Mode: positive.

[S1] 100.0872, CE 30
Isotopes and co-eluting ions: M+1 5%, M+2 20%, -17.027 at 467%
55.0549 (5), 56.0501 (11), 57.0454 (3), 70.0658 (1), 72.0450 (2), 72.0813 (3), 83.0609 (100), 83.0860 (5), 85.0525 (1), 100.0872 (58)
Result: Losses from the precursor: NH3 to 83.0609. Peaks explained: 83.0609 C4H7N2+, 56.0501 C3H6N+. C4H10N3+; most likely C4H9N3 as [M+H]+. No structure assigned. Confidence 0.80. RT = 1129 s

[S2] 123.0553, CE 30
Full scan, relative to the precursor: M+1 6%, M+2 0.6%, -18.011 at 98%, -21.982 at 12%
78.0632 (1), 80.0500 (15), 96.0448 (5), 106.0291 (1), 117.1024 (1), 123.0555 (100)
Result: Losses from the precursor: HCN to 96.0448, HNCO to 80.0500. Likely Nicotinamide, NC(=O)c1cccnc1 (C6H6N2O, [M+H]+). Class: Pyridines and derivatives. Confidence 0.73. RT = 1130 s.
Ranked candidates for C6H6N2O [M+H]+: Nicotinamide, NC(=O)c1cccnc1: 0.73 | none of these: 0.27

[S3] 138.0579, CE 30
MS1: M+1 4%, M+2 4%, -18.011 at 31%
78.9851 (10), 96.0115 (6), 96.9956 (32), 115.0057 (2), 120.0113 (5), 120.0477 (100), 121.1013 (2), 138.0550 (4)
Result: Losses from the precursor: H2O to 120.0477, C3H9N to 78.9851. Formula: undetermined. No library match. RT = 1130 s

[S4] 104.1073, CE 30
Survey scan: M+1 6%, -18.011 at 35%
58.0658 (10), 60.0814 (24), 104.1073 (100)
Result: Losses from the precursor: C2H6O to 58.0658. Likely Choline, C[N+](C)(C)CCO (C5H14NO, [M]+). Class: Organonitrogen compounds. This scan alone may not settle the call. Confidence 0.87. RT = 1131 s.
Ranked candidates for C5H14NO [M]+: Choline, C[N+](C)(C)CCO: 0.87 | none of these: 0.13

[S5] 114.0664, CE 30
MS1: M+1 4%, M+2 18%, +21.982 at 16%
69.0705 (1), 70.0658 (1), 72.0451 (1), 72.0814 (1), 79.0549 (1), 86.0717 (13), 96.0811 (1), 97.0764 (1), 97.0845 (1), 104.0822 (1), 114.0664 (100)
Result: Losses from the precursor: CO to 86.0717. [M+H]+ of C4H7N3O; a weak lead is Creatinine, CN1CC(=O)NC1=N or something close to it. Class: Carboxylic acids and derivatives. Confidence 0.54. RT = 1131 s.
Ranked candidates: Creatinine, CN1CC(=O)NC1=N as [M+H]+: 0.38 | Creatine, CN(CC(=O)O)C(=N)N as [M+H-H2O]+: 0.07 | none of these: 0.55

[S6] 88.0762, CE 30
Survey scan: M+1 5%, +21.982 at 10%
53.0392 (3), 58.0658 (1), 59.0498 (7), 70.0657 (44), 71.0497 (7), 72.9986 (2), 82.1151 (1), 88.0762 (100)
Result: Losses from the precursor: NH3 to 71.0497, H2O to 70.0657. C4H10NO+; most likely C4H9NO as [M+H]+. No structure assigned. Confidence 0.87. RT = 1132 s.
Ranked candidates for C4H9NO [M+H]+: 3-aminobut-3-en-2-ol, C=C(N)C(C)O: 0.12 | 1-aminobut-3-en-1-ol, C=CCC(N)O: 0.04 | 2-methylazetidin-2-ol, CC1(O)CCN1: 0.04 | none of these: 0.80

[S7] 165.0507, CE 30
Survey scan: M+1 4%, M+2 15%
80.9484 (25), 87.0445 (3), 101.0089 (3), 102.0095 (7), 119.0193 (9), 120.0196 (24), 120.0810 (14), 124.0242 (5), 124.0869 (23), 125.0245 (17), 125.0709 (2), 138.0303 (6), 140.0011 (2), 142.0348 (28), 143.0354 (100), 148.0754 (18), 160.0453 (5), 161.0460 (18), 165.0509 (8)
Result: Probably not a sample metabolite as such: magnesium adduct ion, MgC6H9N2O2+. This scan alone may not settle the call. Confidence 0.92. RT = 1132 s

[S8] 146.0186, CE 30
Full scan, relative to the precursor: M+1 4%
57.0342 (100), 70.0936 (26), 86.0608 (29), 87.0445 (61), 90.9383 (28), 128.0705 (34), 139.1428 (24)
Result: Formula: undetermined. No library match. RT = 1133 s

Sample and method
Organism or sample type: Mus musculus
MS platform: Thermo Q Exactive HF-X Orbitrap
Study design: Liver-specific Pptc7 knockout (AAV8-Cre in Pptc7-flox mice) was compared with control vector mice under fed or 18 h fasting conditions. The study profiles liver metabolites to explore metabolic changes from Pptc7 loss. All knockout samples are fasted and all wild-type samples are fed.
Material: Liver
Method: HILIC positive mode
Genotype: hepatic Pptc7 knockout
Extract: acetonitrile/methanol/water 4/4/2
Treatment: fasting 18 h
Data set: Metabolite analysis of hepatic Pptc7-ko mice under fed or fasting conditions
